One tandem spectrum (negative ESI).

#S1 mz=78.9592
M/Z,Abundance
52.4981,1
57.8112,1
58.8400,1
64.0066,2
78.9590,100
Ion formula probably CClO2-. A better scan would help confirm this. Elutes at 1068 s. CE 30.

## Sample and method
Acquired on: Thermo Q Exactive HF hybrid Orbitrap
Run type: pooled QC
Run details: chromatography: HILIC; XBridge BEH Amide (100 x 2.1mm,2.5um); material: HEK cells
Data set: Photoaffinity ligand of Cystic Fibrosis corrector VX-445 identifies SCCPDH as an off-target
